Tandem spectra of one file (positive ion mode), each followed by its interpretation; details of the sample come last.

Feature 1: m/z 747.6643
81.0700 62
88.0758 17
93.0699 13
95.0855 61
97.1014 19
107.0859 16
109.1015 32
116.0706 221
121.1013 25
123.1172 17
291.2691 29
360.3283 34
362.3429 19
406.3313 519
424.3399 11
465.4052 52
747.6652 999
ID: Fragments with one fitting formula: 116.0706 C5H10NO2+, 109.1015 C8H13+, 95.0855 C7H11+, 81.0700 C6H9+. Elutes at 753 s.

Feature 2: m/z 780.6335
83.0855 49 C6H11+
89.0234 51 C3H5O3+
100.0754 77 C5H10NO+
118.0859 265 C5H12NO2+
252.1442 744 C10H22NO6+
254.0456 46
322.7726 47
454.3885 81 C27H52NO4+
498.3784 372 C28H52NO6+
516.3892 713 C28H54NO7+
720.0231 52
780.6355 999 C46H86NO8+ (precursor)
ID: Best ion formula, uncertain: C46H86NO8+. Estimated probability 0.62. Elutes at 751 s.

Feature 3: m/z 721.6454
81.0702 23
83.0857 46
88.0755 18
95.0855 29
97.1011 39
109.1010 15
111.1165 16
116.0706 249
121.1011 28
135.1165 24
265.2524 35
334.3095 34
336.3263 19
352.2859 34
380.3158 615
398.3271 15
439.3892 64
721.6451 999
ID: Ranked ion formulas (unconfirmed): C44H85N2O5+ 0.62. Assuming C44H85N2O5+: peaks explained: 439.3892 C26H51N2O3+, 380.3158 C23H42NO3+, 352.2859 C21H38NO3+, 334.3095 C22H40NO+, 265.2524 C18H33O+, 121.1011 C9H13+, 116.0706 C5H10NO2+, 97.1011 C7H13+, 95.0855 C7H11+, 83.0857 C6H11+. Elutes at 758 s.

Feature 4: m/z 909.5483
514.2333 127
515.2405 21
555.2373 47
556.2420 83
557.2521 999 C33H34N4NaO3+
573.2490 33
588.2724 27
601.2415 204 C34H34N4NaO5+
631.2517 24
632.2604 51
633.2681 222
909.5496 250 C55H74N4NaO6+ (precursor)
ID: Best ion formula, uncertain: C55H74N4NaO6+. This scan alone may not settle the call. Estimated probability 0.73. Elutes at 762 s.

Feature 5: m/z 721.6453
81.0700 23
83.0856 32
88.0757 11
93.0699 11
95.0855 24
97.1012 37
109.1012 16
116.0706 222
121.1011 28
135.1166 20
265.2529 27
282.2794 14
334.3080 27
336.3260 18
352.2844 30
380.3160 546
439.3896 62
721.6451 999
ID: Ranked ion formulas (unconfirmed): C44H85N2O5+ 0.63. Assuming C44H85N2O5+: assigned ions: 439.3896 C26H51N2O3+, 380.3160 C23H42NO3+, 352.2844 C21H38NO3+, 265.2529 C18H33O+, 121.1011 C9H13+, 116.0706 C5H10NO2+, 97.1012 C7H13+, 95.0855 C7H11+, 83.0856 C6H11+, 81.0700 C6H9+. Elutes at 763 s.

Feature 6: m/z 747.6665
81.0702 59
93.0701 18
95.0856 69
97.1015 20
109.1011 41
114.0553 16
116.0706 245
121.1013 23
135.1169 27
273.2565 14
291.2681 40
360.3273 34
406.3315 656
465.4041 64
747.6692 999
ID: Fragments with one fitting formula: 116.0706 C5H10NO2+, 109.1011 C8H13+, 95.0856 C7H11+, 81.0702 C6H9+. Elutes at 754 s.

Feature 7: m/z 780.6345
100.0760 37
118.0860 202 C5H12NO2+
130.0832 29
144.1842 32
160.0964 40
178.1079 47 C7H16NO4+
252.1441 999 C10H22NO6+
454.3895 91 C27H52NO4+
498.3786 413 C28H52NO6+
499.7649 35
516.3900 579 C28H54NO7+
780.6351 964 C46H86NO8+ (precursor)
ID: Best ion formula, uncertain: C46H86NO8+. Estimated probability 0.62. Elutes at 762 s.

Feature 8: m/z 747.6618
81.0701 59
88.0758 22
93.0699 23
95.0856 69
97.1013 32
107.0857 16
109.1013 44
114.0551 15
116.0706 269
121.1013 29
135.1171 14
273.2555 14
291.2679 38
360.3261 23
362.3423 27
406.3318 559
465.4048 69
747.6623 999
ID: Fragments with one fitting formula: 121.1013 C9H13+, 116.0706 C5H10NO2+, 109.1013 C8H13+, 97.1013 C7H13+, 95.0856 C7H11+, 81.0701 C6H9+. Ranked ion formulas (unconfirmed): C46H87N2O5+ 0.41. Elutes at 759 s.

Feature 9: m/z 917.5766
140.1787 42
190.9263 48
270.1348 42
282.1935 42
479.2432 115
519.8805 44
551.2651 999 C33H35N4O4+
552.2747 208 C35H38NO5+
579.2626 80
639.2789 176 C36H39N4O7+
917.5744 72 C56H77N4O7+ (precursor)
ID: Best ion formula, uncertain: C56H77N4O7+. Estimated probability 0.68. Elutes at 762 s.
Chance of each structure for C56H76N4O7 [M+H]+: C=Cc1c(C)c2cc3nc(c4c5nc(cc6[nH]c(cc1[nH]2)c(C)c6CC)C(C)=C5C(=O)OC4(OC)C(=O)OC)C(CCC(=O)OCC=C(C)CCCC(C)CCCC(C)CCCC(C)C)C3C 0.17; C=Cc1c2[nH]c(c1C)C=C1N=C(C(=C(O)C(=O)OC)C3=NC(=CC4=NC(=C2)C(C)=C4CC)C(C)=C3C(=O)OC)C(CCC(=O)OCC=C(C)CCCC(C)CCCC(C)CCCC(C)C)C1C 0.06; other 0.77

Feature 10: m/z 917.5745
86.9825 42
356.0966 50
377.9969 54
479.2462 120
551.1826 87 C32H27N2O7+
551.2645 999 C33H35N4O4+
551.3477 59 C33H47N2O5+
552.2722 158
639.2797 217 C36H39N4O7+
917.5734 74 C56H77N4O7+ (precursor)
ID: Best ion formula, uncertain: C56H77N4O7+. Estimated probability 0.68. Elutes at 762 s.
Chance of each structure for C56H76N4O7 [M+H]+: C=Cc1c(C)c2cc3nc(c4c5nc(cc6[nH]c(cc1[nH]2)c(C)c6CC)C(C)=C5C(=O)OC4(OC)C(=O)OC)C(CCC(=O)OCC=C(C)CCCC(C)CCCC(C)CCCC(C)C)C3C 0.17; C=Cc1c2[nH]c(c1C)C=C1N=C(C(=C(O)C(=O)OC)C3=NC(=CC4=NC(=C2)C(C)=C4CC)C(C)=C3C(=O)OC)C(CCC(=O)OCC=C(C)CCCC(C)CCCC(C)CCCC(C)C)C1C 0.06; other 0.77

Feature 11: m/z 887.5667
437.2337 28
464.2201 34
477.2283 163
478.2345 54
479.2447 204
494.2683 41 C33H36NO3+
535.2739 65
537.2454 35
549.2514 25
550.2548 57
551.2645 999 C33H35N4O4+
578.2493 40
581.2394 68 C33H33N4O6+
591.2598 38
609.2661 58
610.2776 703 C35H38N4O6+•
611.2861 235 C35H39N4O6+
887.5583 46 C55H75N4O6+ (precursor)
ID: Ion C55H75N4O6+, likely [M+H]+ of C55H74N4O6; structure open. Likely class: Tetrapyrroles and derivatives. Estimated probability 0.73. Elutes at 762 s.

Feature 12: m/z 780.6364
95.0856 58 C7H11+
100.0755 50 C5H10NO+
118.0865 310 C5H12NO2+
252.1442 934 C10H22NO6+
347.4028 39
436.3786 52 C27H50NO3+
462.9069 42
498.3780 402 C28H52NO6+
516.3896 526 C28H54NO7+
534.9862 41
729.7294 48
780.6354 999 C46H86NO8+ (precursor)
ID: Best ion formula, uncertain: C46H86NO8+. Estimated probability 0.62. Elutes at 755 s.

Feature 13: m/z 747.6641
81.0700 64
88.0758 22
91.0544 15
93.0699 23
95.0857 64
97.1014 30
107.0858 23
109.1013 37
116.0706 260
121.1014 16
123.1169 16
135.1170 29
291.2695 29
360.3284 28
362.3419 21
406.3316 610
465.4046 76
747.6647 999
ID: Fragments with one fitting formula: 116.0706 C5H10NO2+, 109.1013 C8H13+, 95.0857 C7H11+, 81.0700 C6H9+. Elutes at 758 s.

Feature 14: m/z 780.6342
81.0699 52 C6H9+
95.0856 43 C7H11+
97.1011 35
100.0756 43 C5H10NO+
118.0863 283 C5H12NO2+
163.0437 34
216.1224 57 C10H18NO4+
252.1441 969 C10H22NO6+
352.7176 50
436.3773 69 C27H50NO3+
454.3891 120 C27H52NO4+
498.3774 437 C28H52NO6+
516.3888 565 C28H54NO7+
672.0424 42
780.6345 999 C46H86NO8+ (precursor)
ID: Best ion formula, uncertain: C46H86NO8+. Estimated probability 0.62. Elutes at 756 s.

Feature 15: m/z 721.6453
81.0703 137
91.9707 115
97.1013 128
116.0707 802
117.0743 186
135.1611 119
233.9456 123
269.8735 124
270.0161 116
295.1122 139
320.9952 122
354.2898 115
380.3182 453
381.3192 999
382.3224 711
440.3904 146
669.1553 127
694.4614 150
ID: Fragments with one fitting formula: 116.0707 C5H10NO2+, 97.1013 C7H13+, 81.0703 C6H9+. Elutes at 753 s.

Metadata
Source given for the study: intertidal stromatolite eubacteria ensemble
Acquired on: Q Exactive
Study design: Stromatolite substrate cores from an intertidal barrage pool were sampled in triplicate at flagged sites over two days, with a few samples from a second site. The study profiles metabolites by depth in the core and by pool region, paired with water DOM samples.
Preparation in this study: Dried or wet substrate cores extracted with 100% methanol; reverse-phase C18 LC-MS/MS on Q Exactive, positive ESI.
Extract: methanol (100%)
Time: day 2
Material: stromatolite substrate core
Method: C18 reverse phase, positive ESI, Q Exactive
Setting: Middle of pool
Core depth: top
Title: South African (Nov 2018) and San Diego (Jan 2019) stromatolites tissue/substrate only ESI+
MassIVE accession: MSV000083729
